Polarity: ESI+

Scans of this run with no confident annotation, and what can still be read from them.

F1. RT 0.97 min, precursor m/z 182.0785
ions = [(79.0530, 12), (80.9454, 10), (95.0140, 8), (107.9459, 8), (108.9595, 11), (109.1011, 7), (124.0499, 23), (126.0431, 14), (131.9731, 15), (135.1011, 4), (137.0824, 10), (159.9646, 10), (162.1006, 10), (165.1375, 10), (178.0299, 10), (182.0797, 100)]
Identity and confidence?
Best ion formula, uncertain: C7H13NNaO3+. Another ion of the same compound would help confirm this.

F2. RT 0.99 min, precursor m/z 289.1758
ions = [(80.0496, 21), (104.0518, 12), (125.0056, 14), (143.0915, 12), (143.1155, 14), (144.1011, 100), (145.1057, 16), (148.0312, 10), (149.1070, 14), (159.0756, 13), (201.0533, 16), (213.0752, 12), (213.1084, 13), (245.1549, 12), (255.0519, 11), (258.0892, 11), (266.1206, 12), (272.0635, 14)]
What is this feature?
Best ion formula, uncertain: C13H25N2O5+.

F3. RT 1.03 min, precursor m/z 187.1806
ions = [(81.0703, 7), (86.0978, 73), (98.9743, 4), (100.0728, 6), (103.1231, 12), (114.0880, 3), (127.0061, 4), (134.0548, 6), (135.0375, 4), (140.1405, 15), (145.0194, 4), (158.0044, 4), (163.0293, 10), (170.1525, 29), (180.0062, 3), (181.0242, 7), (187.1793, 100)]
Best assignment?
C10H23N2O+; most likely C10H22N2O as [M+H]+. No structure assigned.

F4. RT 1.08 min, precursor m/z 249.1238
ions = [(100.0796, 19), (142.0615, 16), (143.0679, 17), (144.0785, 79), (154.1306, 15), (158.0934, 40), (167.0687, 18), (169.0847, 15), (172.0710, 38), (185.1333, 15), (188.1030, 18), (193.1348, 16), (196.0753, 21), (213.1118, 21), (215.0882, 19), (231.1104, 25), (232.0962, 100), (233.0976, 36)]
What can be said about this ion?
Best ion formula, uncertain: C13H17N2O3+.

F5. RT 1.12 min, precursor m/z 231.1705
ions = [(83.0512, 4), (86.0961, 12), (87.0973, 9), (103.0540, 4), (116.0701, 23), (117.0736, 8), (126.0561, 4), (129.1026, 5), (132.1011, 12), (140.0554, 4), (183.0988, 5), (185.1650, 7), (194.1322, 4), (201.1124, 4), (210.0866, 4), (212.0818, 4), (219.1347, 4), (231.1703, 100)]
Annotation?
Best ion formula, uncertain: C11H23N2O3+.

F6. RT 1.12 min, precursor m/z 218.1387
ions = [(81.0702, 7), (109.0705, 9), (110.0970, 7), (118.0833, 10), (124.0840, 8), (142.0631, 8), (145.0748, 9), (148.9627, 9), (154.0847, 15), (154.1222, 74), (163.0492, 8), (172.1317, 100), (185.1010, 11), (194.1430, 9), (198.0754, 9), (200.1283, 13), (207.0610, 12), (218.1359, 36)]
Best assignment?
The ion is C10H20NO4+.

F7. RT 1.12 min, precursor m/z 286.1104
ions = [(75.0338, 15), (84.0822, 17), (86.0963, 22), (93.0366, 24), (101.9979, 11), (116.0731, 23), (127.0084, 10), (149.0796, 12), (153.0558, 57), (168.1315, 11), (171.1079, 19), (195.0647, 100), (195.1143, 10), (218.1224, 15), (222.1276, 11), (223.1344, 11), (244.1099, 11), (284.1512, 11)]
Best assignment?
Low-mass fragments fit 86.0963 C5H12N+. Often a marker: 86.0963 (leucine or isoleucine immonium); isomers are possible.

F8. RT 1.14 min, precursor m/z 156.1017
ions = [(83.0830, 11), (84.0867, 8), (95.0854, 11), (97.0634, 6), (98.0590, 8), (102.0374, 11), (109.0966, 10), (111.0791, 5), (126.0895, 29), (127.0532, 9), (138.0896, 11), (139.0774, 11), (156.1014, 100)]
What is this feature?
Best ion formula, uncertain: C8H14NO2+.

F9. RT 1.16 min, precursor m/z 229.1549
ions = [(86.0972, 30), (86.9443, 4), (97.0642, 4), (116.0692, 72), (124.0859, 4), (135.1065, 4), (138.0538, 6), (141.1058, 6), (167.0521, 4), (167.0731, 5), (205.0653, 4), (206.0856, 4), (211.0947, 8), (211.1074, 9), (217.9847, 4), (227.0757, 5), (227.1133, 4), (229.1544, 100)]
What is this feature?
Best ion formula, uncertain: C11H21N2O3+.

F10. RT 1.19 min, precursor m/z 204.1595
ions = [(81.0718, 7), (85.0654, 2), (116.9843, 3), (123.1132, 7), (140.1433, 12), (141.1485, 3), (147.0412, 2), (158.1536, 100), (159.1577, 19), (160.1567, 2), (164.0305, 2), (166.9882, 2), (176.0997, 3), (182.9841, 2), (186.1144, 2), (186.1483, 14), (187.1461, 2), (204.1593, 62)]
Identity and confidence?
The ion is C10H22NO3+. This scan alone may not settle the call. Estimated probability 0.91.
Peak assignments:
  m/z 140.1433 C9H18N+ loss of CH2O2 + H2O
  m/z 158.1536 C9H20NO+ loss of CH2O2
  m/z 186.1483 C10H20NO2+ loss of H2O
  m/z 204.1593 C10H22NO3+ (precursor)

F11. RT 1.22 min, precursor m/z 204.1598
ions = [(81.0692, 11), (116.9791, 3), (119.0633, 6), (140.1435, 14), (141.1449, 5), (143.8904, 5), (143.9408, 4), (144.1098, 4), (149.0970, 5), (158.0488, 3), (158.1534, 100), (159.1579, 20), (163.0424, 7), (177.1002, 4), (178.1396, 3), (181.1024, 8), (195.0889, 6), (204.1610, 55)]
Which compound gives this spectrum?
Tentative formulas, best first: C10H22NO3+ 0.45. Neutral losses: CH2O2 to 158.1534, CH2O2 + H2O to 140.1435. Low-mass fragments fit 140.1435 C9H18N+.

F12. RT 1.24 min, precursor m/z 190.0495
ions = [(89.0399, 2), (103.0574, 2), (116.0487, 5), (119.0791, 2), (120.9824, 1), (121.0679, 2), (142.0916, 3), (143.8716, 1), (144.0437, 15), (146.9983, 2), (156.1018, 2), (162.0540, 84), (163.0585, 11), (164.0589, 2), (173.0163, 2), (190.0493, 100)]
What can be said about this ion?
Tentatively Kynurenic acid, O=C(O)c1cc(=O)c2ccccc2[nH]1 (C10H7NO3, [M+H]+). This scan alone may not settle the call. Estimated probability 0.60.
Chance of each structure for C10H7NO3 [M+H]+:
  Kynurenic acid, O=C(O)c1cc(=O)c2ccccc2[nH]1 (60%)
  8-hydroxy-2-quinolinecarboxylic acid, O=C(O)c1ccc2cccc(O)c2n1 (4%)
  something else (36%)
Peak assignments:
  m/z 116.0487 C8H6N+ loss of C2H2O3
  m/z 144.0437 C9H6NO+ loss of CH2O2
  m/z 162.0540 C9H8NO2+ loss of CO
  m/z 190.0493 C10H8NO3+ (precursor)

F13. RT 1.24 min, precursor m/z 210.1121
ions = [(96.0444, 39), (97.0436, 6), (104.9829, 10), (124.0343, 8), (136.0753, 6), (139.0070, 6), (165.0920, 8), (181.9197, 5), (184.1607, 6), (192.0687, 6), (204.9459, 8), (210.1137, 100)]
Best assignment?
C11H16NO3+; most likely C11H15NO3 as [M+H]+. No structure assigned.

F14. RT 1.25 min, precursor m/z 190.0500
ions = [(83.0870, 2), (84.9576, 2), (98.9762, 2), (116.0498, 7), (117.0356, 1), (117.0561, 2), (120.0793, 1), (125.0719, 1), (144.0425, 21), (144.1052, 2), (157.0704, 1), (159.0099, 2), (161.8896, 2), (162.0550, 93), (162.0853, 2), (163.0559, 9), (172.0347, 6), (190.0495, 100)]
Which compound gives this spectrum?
C10H8NO3+; most likely C10H7NO3 as [M+H]+. No structure assigned. This scan alone may not settle the call. Estimated probability 0.75.
Chance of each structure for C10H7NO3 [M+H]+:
  Kynurenic acid, O=C(O)c1cc(=O)c2ccccc2[nH]1 (11%)
  8-hydroxy-2-quinolinecarboxylic acid, O=C(O)c1ccc2cccc(O)c2n1 (4%)
  something else (85%)
Peak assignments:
  m/z 116.0498 C8H6N+ loss of C2H2O3
  m/z 162.0550 C9H8NO2+ loss of CO
  m/z 190.0495 C10H8NO3+ (precursor)

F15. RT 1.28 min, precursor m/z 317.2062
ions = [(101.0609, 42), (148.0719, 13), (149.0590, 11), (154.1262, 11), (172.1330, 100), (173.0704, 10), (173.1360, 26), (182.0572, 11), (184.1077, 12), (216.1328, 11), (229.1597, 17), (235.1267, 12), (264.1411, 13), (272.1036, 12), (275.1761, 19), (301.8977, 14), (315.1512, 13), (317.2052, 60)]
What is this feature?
Low-mass fragments fit 172.1330 C9H18NO2+.
